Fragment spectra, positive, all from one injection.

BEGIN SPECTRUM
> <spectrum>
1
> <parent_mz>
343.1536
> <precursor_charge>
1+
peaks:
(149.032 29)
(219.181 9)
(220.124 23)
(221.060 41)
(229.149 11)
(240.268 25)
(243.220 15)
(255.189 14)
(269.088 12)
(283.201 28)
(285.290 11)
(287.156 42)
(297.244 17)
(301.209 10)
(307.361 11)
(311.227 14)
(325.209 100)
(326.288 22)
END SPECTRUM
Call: Ion formula probably C20H23O5+. This scan alone may not settle the call. Much of the strong signal is not assigned to this ion. RT = 13.1 min

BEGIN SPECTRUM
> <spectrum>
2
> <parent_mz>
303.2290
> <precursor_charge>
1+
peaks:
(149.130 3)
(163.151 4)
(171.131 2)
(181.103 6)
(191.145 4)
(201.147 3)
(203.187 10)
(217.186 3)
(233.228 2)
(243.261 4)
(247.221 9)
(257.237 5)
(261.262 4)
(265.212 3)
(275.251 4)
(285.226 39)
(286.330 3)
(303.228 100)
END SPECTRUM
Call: Ion formula probably C18H32NaO2+. This ion alone may not settle the call. RT = 13.1 min

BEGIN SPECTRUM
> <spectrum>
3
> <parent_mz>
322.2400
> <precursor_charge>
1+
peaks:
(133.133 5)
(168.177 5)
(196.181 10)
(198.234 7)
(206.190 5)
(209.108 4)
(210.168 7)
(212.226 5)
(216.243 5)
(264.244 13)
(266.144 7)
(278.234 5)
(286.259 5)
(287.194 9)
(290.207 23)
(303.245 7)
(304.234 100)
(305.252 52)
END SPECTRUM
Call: Ion formula probably C19H32NO3+. This scan alone may not settle the call. RT = 13.2 min

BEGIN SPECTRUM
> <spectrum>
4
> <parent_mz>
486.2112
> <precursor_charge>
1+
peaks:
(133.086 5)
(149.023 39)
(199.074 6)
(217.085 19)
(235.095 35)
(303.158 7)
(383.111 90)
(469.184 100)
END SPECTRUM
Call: Ion C26H32NO8+, likely [M+NH4]+ of C26H28O8; structure open. RT = 13.2 min.
Candidates for C26H28O8 [M+NH4]+, with the chance of each: CC1(C)COC(=O)c2ccc(cc2)C(=O)OCC(C)(C)COC(=O)c2ccc(cc2)C(=O)OC1: 12%; CC1(C)COC(=O)c2cccc(c2)C(=O)OCC(C)(C)COC(=O)c2cccc(c2)C(=O)OC1: 12%; CC1(C)COC(=O)c2ccccc2C(=O)OCC(C)(C)COC(=O)c2ccccc2C(=O)OC1: 12%; O=C1OCCCCCOC(=O)c2ccc(cc2)C(=O)OCCCCCOC(=O)c2ccc1cc2: 4%; other: 60%

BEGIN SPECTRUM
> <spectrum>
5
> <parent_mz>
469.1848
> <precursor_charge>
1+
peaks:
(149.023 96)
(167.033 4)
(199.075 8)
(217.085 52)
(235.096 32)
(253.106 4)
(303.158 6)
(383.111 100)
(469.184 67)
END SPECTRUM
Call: Ion formula probably C26H29O8+. RT = 13.2 min

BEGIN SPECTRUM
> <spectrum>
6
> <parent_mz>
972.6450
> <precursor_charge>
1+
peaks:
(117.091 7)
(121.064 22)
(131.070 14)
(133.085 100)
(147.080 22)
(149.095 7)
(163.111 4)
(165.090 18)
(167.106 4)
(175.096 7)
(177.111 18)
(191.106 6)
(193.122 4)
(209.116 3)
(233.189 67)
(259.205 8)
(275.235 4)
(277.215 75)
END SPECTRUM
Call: Ion C48H94NO18+, likely [M+NH4]+ of C48H90O18; structure open. RT = 13.4 min.
Candidates for C48H90O18 [M+NH4]+, with the chance of each: CC(C)(C)CC(C)(C)c1ccc(OCCOCCOCCOCCOCCOCCOCCOCCOCCOCCOCCOCCOCCOCCOCCOCCOCCO)cc1: 20%; CCCCCCCCc1ccc(OCCOCCOCCOCCOCCOCCOCCOCCOCCOCCOCCOCCOCCOCCOCCOCCOCCO)cc1: 18%; other: 62%

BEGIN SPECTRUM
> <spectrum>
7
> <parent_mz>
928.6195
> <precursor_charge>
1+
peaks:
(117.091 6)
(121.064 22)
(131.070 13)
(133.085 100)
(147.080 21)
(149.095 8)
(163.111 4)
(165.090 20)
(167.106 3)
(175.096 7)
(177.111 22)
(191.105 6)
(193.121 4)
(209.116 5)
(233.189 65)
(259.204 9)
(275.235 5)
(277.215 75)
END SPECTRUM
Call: Fragments: 277.215 C18H29O2+, 133.085 C6H13O3+. Tentatively CCCCCCCCc1ccc(OCCOCCOCCOCCOCCOCCOCCOCCOCCOCCOCCOCCOCCOCCOCCOCCO)cc1 or a related isomer (C46H86O17, [M+NH4]+). RT = 13.5 min.
Candidates for C46H86O17 [M+NH4]+, with the chance of each: CC(C)(C)CC(C)(C)c1ccc(OCCOCCOCCOCCOCCOCCOCCOCCOCCOCCOCCOCCOCCOCCOCCOCCO)cc1: 27%; CCCCCCCCc1ccc(OCCOCCOCCOCCOCCOCCOCCOCCOCCOCCOCCOCCOCCOCCOCCOCCO)cc1: 13%; other: 60%

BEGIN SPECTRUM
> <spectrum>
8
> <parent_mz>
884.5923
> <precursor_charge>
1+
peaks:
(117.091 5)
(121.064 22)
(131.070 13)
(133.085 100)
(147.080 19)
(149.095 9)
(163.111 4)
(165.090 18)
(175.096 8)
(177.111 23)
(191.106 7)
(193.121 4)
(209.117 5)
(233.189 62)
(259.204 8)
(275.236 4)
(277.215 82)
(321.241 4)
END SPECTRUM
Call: Ion C44H86NO16+, likely [M+NH4]+ of C44H82O16; structure open. RT = 13.6 min.
Candidates for C44H82O16 [M+NH4]+, with the chance of each: CC(C)(C)CC(C)(C)c1ccc(OCCOCCOCCOCCOCCOCCOCCOCCOCCOCCOCCOCCOCCOCCOCCO)cc1: 24%; CCCCCCCCc1ccc(OCCOCCOCCOCCOCCOCCOCCOCCOCCOCCOCCOCCOCCOCCOCCO)cc1: 12%; other: 64%

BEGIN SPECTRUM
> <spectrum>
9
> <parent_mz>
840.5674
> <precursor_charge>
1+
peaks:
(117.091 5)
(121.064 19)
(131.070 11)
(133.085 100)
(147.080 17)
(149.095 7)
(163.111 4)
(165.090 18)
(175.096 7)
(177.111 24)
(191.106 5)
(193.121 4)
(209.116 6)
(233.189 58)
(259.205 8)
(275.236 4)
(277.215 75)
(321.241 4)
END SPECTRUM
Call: Fragments: 277.215 C18H29O2+, 233.189 C16H25O+, 133.085 C6H13O3+. Tentatively Triton X-100.14, CC(C)(C)CC(C)(C)c1ccc(OCCOCCOCCOCCOCCOCCOCCOCCOCCOCCOCCOCCOCCOCCO)cc1 or a related isomer (C42H78O15, [M+NH4]+). RT = 13.6 min.
Candidates for C42H78O15 [M+NH4]+, with the chance of each: Triton X-100.14, CC(C)(C)CC(C)(C)c1ccc(OCCOCCOCCOCCOCCOCCOCCOCCOCCOCCOCCOCCOCCOCCO)cc1: 27%; CCCCCCCCc1ccc(OCCOCCOCCOCCOCCOCCOCCOCCOCCOCCOCCOCCOCCOCCO)cc1: 15%; other: 58%

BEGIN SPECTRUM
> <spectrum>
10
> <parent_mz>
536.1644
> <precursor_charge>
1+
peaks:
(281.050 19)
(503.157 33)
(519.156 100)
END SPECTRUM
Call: Reads as siloxane background ion. This scan alone may not settle the call. RT = 13.7 min

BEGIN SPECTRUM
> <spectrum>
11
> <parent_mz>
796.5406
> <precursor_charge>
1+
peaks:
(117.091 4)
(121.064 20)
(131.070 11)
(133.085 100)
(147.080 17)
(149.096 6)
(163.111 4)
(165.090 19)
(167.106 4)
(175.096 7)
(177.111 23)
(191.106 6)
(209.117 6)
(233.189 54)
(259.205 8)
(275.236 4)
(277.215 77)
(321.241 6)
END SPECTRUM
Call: Tentatively Triton X-100.13, CC(C)(C)CC(C)(C)c1ccc(OCCOCCOCCOCCOCCOCCOCCOCCOCCOCCOCCOCCOCCO)cc1 or a related isomer (C40H74O14, [M+NH4]+). RT = 13.8 min.
Candidates for C40H74O14 [M+NH4]+, with the chance of each: Triton X-100.13, CC(C)(C)CC(C)(C)c1ccc(OCCOCCOCCOCCOCCOCCOCCOCCOCCOCCOCCOCCOCCO)cc1: 28%; CCCCCCCCc1ccc(OCCOCCOCCOCCOCCOCCOCCOCCOCCOCCOCCOCCOCCO)cc1: 13%; other: 59%

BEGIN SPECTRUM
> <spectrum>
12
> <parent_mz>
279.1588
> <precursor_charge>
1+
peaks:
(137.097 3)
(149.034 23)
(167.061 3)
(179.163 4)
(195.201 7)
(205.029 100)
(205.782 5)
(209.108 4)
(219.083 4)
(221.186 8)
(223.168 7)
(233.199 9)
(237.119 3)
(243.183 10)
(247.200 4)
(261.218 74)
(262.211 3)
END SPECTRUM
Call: The ion is C16H23O4+. This scan alone may not settle the call. Much of the strong signal is not assigned to this ion. RT = 13.9 min

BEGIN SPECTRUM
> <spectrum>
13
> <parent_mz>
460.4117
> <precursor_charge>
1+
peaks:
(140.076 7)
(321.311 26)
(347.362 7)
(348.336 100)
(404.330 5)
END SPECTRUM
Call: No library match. Candidate ion formulas, none certain: C30H54NO2+ (score 0.19, explains 31%). RT = 14.0 min

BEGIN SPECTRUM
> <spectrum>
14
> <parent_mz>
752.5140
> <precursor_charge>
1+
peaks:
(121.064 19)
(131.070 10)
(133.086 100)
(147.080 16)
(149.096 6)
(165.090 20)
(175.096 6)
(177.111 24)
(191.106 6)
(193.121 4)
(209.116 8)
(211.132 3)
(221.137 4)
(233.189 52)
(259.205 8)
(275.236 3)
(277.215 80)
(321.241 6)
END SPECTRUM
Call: Tentatively CC(C)(C)CC(C)(C)c1ccc(OCCOCCOCCOCCOCCOCCOCCOCCOCCOCCOCCOCCO)cc1 or a related isomer (C38H70O13, [M+NH4]+). RT = 14.0 min.
Candidates for C38H70O13 [M+NH4]+, with the chance of each: CC(C)(C)CC(C)(C)c1ccc(OCCOCCOCCOCCOCCOCCOCCOCCOCCOCCOCCOCCO)cc1: 25%; CCCCCCCCc1ccc(OCCOCCOCCOCCOCCOCCOCCOCCOCCOCCOCCOCCO)cc1: 17%; other: 58%

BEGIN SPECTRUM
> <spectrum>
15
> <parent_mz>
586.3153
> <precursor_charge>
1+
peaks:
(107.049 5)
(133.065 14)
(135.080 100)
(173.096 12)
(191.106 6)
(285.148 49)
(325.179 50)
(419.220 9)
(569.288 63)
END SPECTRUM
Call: Main product ions: 569.288 C36H41O6+, 325.179 C21H25O3+, 285.148 C18H21O3+, 173.096 C12H13O+, 135.080 C9H11O+, 133.065 C9H9O+. Tentatively CC(C)(c1ccc(O)cc1)c1ccc(OCC(O)COc2ccc(C(C)(C)c3ccc(OCC4CO4)cc3)cc2)cc1 or a related isomer (C36H40O6, [M+NH4]+). RT = 14.1 min.
Candidates for C36H40O6 [M+NH4]+, with the chance of each: CC(C)(c1ccc(O)cc1)c1ccc(OCC(O)COc2ccc(C(C)(C)c3ccc(OCC4CO4)cc3)cc2)cc1: 22%; CC1(C)c2ccc(cc2)OCC(O)COc2ccc(cc2)C(C)(C)c2ccc(cc2)OCC(O)COc2ccc1cc2: 22%; other: 56%

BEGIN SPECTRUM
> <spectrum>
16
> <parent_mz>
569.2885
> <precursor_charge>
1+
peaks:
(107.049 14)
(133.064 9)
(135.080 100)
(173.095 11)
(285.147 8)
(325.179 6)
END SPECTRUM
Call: Tentatively CC(C)(c1ccc(O)cc1)c1ccc(OCC(O)COc2ccc(C(C)(C)c3ccc(OCC4CO4)cc3)cc2)cc1 or a related isomer (C36H40O6, [M+H]+). Likely class: Benzene and substituted derivatives. RT = 14.1 min.
Candidates for C36H40O6 [M+H]+, with the chance of each: CC1(C)c2ccc(cc2)OCC(O)COc2ccc(cc2)C(C)(C)c2ccc(cc2)OCC(O)COc2ccc1cc2: 30%; CC(C)(c1ccc(O)cc1)c1ccc(OCC(O)COc2ccc(C(C)(C)c3ccc(OCC4CO4)cc3)cc2)cc1: 25%; other: 45%

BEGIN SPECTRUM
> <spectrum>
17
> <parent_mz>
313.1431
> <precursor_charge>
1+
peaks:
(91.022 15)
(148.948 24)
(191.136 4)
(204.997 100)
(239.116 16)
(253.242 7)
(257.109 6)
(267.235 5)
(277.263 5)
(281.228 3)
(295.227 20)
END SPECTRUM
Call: The ion is C19H21O4+. This scan alone may not settle the call. Much of the strong signal is not assigned to this ion. RT = 14.2 min

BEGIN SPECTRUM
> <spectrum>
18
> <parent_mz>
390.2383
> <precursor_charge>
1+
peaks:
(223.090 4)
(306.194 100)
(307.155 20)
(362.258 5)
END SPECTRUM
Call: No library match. Candidate ion formulas, none certain: C21H32N3O4+ (score 0.36, explains 79%). RT = 14.3 min

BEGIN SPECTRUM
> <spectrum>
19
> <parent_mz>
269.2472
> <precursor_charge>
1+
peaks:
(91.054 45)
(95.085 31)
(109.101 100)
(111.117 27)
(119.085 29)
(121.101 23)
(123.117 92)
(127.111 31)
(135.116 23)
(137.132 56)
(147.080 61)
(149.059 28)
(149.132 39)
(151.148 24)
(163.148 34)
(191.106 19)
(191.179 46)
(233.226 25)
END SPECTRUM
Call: Main product ions: 191.179 C14H23+, 137.132 C10H17+, 127.111 C8H15O+, 123.117 C9H15+, 109.101 C8H13+, 91.054 C7H7+. Ion C17H33O2+, likely [M+H]+ of C17H32O2; structure open. RT = 14.3 min

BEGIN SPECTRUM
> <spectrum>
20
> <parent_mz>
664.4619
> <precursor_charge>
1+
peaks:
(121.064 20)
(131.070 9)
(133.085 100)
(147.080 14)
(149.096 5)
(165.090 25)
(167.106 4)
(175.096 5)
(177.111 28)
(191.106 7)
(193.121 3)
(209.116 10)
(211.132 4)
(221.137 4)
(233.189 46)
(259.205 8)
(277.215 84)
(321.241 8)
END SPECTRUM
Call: Tentatively Oxtoxynol-10, CC(C)(C)CC(C)(C)c1ccc(OCCOCCOCCOCCOCCOCCOCCOCCOCCOCCO)cc1 or a related isomer (C34H62O11, [M+NH4]+). RT = 14.4 min.
Candidates for C34H62O11 [M+NH4]+, with the chance of each: Oxtoxynol-10, CC(C)(C)CC(C)(C)c1ccc(OCCOCCOCCOCCOCCOCCOCCOCCOCCOCCO)cc1: 29%; CCCCCCCCc1ccc(OCCOCCOCCOCCOCCOCCOCCOCCOCCOCCO)cc1: 9%; CCCCCC(C)(C)c1ccc(OCCOCCOCCOCCOCCOCCOCCOCCOCCOCCO)cc1: 3%; other: 59%

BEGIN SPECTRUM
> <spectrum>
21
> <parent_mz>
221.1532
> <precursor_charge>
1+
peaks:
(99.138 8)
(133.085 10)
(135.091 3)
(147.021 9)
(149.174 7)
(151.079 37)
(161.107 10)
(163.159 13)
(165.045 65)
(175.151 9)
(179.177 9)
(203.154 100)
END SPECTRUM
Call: The ion is C14H21O2+. This scan alone may not settle the call. Much of the strong signal is not assigned to this ion. RT = 14.4 min

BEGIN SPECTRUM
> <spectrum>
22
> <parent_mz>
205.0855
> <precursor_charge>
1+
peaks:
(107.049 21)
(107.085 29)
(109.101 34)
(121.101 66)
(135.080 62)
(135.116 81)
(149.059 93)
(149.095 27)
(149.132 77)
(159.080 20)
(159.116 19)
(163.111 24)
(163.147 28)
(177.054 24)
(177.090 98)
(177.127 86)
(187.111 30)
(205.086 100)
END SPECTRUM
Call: Ion formula probably C12H13O3+. RT = 14.5 min.
Candidates for C12H14O4 [M+H-H2O]+, with the chance of each: 4-(4-ethoxyphenyl)-4-oxobutanoic acid, CCOc1ccc(C(=O)CCC(=O)O)cc1: 17%; other: 83%

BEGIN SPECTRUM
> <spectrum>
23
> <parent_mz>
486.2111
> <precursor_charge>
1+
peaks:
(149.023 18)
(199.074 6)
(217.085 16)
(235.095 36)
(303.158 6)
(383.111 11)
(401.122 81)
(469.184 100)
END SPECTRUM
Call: Ion C26H32NO8+, likely [M+NH4]+ of C26H28O8; structure open. RT = 14.5 min.
Candidates for C26H28O8 [M+NH4]+, with the chance of each: CC1(C)COC(=O)c2cccc(c2)C(=O)OCC(C)(C)COC(=O)c2cccc(c2)C(=O)OC1: 17%; CC1(C)COC(=O)c2ccc(cc2)C(=O)OCC(C)(C)COC(=O)c2ccc(cc2)C(=O)OC1: 16%; O=C1OCCCCCOC(=O)c2ccc(cc2)C(=O)OCCCCCOC(=O)c2ccc1cc2: 15%; CC1(C)COC(=O)c2ccccc2C(=O)OCC(C)(C)COC(=O)c2ccccc2C(=O)OC1: 4%; other: 48%

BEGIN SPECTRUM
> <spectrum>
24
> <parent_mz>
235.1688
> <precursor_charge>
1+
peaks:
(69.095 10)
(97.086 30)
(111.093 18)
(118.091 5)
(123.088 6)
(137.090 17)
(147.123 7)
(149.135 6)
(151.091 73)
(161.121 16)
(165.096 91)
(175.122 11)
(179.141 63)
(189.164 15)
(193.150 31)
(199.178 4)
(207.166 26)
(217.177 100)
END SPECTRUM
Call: Main product ions: 189.164 C14H21+, 179.141 C12H19O+. Ion formula probably C15H23O2+. Much of the strong signal is not assigned to this ion. RT = 14.6 min

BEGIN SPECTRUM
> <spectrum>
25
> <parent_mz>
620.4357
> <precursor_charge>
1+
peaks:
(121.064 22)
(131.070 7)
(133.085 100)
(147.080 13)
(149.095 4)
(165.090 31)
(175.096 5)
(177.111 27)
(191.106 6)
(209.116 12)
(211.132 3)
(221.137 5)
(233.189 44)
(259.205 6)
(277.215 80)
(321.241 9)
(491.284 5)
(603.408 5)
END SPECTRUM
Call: Tentatively CCCCCCCCc1ccc(OCCOCCOCCOCCOCCOCCOCCOCCOCCO)cc1 or a related isomer (C32H58O10, [M+NH4]+). RT = 14.7 min.
Candidates for C32H58O10 [M+NH4]+, with the chance of each: Igepal CA, CC(C)(C)CC(C)(C)c1ccc(OCCOCCOCCOCCOCCOCCOCCOCCOCCO)cc1: 30%; CCCCCCCCc1ccc(OCCOCCOCCOCCOCCOCCOCCOCCOCCO)cc1: 14%; other: 56%

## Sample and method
Species: Homo sapiens
Acquired on: LTQ Orbitrap Velos
Material: primary lung fibroblasts
Time: 0 h
Treatment: icMERS-CoV infection
Method: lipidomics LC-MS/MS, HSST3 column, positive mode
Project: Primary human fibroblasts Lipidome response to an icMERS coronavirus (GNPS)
